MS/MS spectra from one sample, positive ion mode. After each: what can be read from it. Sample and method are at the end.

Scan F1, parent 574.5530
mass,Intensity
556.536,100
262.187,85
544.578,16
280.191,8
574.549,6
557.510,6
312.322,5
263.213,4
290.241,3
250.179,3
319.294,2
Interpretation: Composition C38H72NO2+; not identified further. A better scan would help confirm this. Some main peaks are unassigned, so the spectrum may be mixed. Retention 59.2 min.

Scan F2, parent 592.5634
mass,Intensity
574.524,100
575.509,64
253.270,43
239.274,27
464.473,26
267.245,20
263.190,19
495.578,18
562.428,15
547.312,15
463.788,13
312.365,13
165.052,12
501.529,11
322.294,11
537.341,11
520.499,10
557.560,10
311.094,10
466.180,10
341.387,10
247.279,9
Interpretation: Tentative composition C38H74NO3+. A better scan would help confirm this. Retention 59.3 min.

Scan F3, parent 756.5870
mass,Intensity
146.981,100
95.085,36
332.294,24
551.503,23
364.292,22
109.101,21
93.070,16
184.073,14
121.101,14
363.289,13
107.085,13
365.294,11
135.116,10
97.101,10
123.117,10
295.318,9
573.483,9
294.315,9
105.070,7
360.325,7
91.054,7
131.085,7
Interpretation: Composition C43H83NO7P+; not identified further. Likely class: Glycerophospholipids. Retention 59.3 min.

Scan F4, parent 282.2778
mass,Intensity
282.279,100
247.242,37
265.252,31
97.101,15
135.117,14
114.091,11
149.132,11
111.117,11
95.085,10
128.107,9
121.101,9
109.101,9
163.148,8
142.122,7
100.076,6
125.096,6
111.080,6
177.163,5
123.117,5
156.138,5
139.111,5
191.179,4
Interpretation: Tentatively the lipid FA 18:1 amide (C18H35NO, [M+H]+). Retention 59.4 min.

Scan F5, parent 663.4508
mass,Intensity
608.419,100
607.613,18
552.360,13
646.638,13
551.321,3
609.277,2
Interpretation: Composition C42H64O4P+; not identified further. A better scan would help confirm this. Retention 59.4 min.

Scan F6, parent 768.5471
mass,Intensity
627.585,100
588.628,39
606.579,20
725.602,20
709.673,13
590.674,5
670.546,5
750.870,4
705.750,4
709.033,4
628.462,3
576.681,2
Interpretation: [M+Na]+ of PE 36:1, C41H80NO8P. A better scan would help confirm this. Retention 59.4 min.

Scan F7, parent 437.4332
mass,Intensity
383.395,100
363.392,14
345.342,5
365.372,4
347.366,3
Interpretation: Tentative composition C29H57O2+. Another ion of the same compound would help confirm this. Some main peaks are unassigned, so the spectrum may be mixed. Retention 59.4 min.

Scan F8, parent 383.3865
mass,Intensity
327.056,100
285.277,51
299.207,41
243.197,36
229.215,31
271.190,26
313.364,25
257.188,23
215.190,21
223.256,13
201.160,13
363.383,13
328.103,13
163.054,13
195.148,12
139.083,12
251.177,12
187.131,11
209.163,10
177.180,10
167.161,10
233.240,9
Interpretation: Tentative composition C25H51O2+. Some main peaks are unassigned, so the spectrum may be mixed. Retention 59.5 min.

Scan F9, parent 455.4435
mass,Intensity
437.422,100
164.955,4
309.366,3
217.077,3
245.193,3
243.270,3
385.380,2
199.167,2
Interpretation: Tentative composition C29H59O3+. A better scan would help confirm this. Retention 59.5 min.

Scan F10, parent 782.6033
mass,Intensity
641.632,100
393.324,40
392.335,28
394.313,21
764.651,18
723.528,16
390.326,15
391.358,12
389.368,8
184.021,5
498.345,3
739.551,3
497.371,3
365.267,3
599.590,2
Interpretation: Tentative composition C45H85NO7P+. A better scan would help confirm this. Retention 59.5 min.

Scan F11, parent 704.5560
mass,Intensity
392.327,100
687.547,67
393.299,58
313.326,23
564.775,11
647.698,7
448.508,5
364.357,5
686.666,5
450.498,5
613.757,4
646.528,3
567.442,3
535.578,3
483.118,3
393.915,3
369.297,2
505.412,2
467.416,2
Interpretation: Probably PE O-34:1, C39H78NO7P, as [M+H]+. A better scan would help confirm this. Retention 59.6 min.

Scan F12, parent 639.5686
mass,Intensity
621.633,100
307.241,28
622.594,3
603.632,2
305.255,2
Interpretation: Tentative composition C43H75O3+. A better scan would help confirm this. Some main peaks are unassigned, so the spectrum may be mixed. Retention 59.6 min.

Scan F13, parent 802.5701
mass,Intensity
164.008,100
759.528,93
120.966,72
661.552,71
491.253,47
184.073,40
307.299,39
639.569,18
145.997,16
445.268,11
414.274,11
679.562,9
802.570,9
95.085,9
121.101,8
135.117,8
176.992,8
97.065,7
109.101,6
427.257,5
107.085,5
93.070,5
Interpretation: Tentative composition C45H82NNaO7P+. Likely class: Glycerophospholipids. Retention 59.6 min.

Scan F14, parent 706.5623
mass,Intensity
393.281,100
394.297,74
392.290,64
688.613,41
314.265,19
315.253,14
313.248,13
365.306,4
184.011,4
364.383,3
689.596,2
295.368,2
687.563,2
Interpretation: Tentative composition C39H79NO7P+. What was isolated is the M+2 isotope of that ion. Retention 59.7 min.

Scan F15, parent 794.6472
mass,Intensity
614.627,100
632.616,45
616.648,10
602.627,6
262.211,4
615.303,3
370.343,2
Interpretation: Composition C47H88NO8+; not identified further. A better scan would help confirm this. Retention 59.7 min.

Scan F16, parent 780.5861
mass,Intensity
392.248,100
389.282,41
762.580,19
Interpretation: Composition C45H83NO7P+; not identified further. Likely class: Glycerophospholipids. A better scan would help confirm this. Retention 59.7 min.

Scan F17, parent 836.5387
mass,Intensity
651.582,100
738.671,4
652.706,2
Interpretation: Composition C46H79NO10P+; not identified further. A better scan would help confirm this. Retention 59.7 min.

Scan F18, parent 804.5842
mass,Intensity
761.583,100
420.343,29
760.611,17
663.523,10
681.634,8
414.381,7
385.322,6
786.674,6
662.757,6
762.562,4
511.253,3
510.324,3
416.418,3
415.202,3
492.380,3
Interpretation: Tentative composition C47H83NO7P+. Likely class: Glycerophospholipids. A better scan would help confirm this. Retention 59.8 min.

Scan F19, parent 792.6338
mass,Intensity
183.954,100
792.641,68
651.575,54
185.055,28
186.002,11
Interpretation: Tentative composition C44H89NO8P+. What was isolated is the M+2 isotope of that ion. Retention 59.9 min.

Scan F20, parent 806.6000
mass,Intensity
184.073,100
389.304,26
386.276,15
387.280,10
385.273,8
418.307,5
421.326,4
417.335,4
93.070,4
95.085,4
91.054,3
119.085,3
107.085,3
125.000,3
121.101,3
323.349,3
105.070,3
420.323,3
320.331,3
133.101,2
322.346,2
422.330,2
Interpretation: Tentative composition C47H85NO7P+. Retention 59.9 min.

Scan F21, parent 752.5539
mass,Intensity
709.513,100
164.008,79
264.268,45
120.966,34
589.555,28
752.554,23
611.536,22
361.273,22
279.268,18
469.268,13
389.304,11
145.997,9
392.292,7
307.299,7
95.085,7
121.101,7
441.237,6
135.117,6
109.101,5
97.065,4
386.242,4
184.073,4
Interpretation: Tentatively the lipid PE 38:3 (C43H80NO8P, [M+H-H2O]+). A better scan would help confirm this. Retention 59.9 min.

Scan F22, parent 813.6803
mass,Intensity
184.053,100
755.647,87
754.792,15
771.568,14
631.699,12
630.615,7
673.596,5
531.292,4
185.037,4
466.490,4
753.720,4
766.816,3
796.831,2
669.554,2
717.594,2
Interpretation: Tentative composition C47H94N2O6P+. A better scan would help confirm this. Retention 59.9 min.

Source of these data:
Sample origin: Mus musculus
Mass spectrometer: LTQ Orbitrap Velos
Run details: extract: MPLEx chloroform/methanol, lipid phase; method: LC-MS/MS lipidomics, positive mode, C18 150 mm; treatment: West Nile virus E218A mutant; material: brain cortex; time: 4 days; strain: C57BL/6J
Project: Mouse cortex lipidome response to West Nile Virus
Tags: omics, lipidomics, WNV
